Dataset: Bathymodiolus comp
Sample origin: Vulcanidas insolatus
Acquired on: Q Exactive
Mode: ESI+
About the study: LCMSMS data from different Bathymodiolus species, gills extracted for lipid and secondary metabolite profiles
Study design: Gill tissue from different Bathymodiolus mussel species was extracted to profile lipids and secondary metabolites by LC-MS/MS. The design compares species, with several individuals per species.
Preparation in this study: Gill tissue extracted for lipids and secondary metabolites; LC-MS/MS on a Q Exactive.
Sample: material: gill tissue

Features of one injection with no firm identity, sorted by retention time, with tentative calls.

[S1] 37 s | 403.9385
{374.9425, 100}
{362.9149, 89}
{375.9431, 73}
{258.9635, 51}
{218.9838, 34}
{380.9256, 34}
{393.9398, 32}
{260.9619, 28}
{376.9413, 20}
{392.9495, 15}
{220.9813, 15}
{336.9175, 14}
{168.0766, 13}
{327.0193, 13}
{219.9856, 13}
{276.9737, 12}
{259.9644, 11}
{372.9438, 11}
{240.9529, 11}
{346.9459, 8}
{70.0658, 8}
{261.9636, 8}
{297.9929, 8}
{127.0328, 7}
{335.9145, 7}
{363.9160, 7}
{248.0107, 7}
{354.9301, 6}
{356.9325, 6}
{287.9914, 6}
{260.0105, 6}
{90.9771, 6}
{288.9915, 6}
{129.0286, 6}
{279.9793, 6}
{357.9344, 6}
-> Likely inorganic or metal-containing ion. Confidence 0.65.

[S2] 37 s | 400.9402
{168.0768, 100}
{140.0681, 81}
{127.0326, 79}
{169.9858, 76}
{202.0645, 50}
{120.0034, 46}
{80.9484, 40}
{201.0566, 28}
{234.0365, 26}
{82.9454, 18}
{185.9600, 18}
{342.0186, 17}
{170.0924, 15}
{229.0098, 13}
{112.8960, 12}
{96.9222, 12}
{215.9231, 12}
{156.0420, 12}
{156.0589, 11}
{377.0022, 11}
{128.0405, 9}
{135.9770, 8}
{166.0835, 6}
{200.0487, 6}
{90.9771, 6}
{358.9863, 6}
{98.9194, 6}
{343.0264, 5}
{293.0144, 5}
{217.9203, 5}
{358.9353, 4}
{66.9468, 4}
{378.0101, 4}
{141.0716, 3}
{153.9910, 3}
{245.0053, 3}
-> Small ions: 170.0924 C7H12N3O2+, 168.0768 C7H10N3O2+. No confident formula. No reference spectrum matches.

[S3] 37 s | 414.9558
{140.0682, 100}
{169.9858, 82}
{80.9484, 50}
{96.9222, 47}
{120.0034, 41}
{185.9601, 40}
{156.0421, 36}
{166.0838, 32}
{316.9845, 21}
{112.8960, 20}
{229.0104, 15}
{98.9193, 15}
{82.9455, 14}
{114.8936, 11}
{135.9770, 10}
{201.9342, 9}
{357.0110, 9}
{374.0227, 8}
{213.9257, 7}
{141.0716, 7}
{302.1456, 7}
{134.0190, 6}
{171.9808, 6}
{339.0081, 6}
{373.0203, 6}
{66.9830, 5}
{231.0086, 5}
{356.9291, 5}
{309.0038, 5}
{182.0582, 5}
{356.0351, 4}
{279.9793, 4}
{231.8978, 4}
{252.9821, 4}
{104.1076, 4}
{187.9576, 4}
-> Likely inorganic or metal-containing ion. This scan alone may not settle the call. Confidence 0.73.

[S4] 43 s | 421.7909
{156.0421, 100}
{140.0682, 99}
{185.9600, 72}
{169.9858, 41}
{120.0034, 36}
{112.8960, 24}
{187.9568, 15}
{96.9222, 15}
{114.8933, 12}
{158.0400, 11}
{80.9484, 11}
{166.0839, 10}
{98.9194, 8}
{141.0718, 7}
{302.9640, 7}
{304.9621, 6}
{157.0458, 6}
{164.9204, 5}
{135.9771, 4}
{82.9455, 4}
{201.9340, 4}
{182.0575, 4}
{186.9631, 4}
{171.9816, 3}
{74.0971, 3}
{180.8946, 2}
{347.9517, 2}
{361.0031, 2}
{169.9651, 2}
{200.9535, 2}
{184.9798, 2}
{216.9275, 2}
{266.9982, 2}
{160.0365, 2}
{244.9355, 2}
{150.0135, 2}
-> Likely inorganic or metal-containing ion. Confidence 0.80.

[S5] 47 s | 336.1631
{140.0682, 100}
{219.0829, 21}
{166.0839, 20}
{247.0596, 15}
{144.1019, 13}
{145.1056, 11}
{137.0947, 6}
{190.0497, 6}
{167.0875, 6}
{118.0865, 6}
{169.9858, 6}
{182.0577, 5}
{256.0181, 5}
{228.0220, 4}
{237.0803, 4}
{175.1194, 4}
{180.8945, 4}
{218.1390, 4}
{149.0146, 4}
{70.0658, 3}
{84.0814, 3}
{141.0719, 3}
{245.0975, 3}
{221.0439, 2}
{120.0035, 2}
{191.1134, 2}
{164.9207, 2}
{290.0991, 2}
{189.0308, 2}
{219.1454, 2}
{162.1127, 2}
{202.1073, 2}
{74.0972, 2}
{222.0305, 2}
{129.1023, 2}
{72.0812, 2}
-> Small ions: 144.1019 C7H14NO2+, 118.0865 C5H12NO2+. No confident formula. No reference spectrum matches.

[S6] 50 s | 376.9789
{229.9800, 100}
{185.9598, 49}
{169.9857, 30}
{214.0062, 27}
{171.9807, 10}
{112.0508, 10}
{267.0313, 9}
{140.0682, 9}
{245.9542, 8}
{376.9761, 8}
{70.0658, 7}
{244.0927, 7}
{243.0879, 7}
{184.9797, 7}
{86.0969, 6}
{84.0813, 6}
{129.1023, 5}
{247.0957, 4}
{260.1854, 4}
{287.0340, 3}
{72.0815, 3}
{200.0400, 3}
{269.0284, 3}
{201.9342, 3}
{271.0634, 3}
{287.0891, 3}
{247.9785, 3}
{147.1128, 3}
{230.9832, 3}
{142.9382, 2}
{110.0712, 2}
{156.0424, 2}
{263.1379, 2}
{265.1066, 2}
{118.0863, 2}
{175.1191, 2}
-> Small ions: 129.1023 C6H13N2O+, 112.0508 C4H6N3O+, 86.0969 C5H12N+, 84.0813 C5H10N+, 70.0658 C4H8N+. No confident formula. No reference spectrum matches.

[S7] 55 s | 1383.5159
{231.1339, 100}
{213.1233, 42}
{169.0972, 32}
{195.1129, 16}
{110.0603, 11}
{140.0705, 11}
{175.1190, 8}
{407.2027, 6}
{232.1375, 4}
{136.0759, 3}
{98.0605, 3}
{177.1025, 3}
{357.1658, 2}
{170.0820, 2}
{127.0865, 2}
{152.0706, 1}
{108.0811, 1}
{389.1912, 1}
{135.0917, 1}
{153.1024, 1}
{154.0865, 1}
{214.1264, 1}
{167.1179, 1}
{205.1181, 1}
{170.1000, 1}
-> Small ions: 140.0705 C7H10NO2+, 110.0603 C6H8NO+. No confident formula. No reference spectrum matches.

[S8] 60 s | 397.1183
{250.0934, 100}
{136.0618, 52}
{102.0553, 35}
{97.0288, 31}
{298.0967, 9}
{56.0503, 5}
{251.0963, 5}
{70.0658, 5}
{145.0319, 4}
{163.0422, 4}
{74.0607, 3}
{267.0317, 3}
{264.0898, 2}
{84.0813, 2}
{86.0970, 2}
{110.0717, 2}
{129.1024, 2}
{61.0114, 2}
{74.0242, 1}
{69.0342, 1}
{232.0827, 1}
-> Small ions: 136.0618 C5H6N5+, 102.0553 C4H8NO2+, 97.0288 C5H5O2+. No confident formula. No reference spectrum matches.
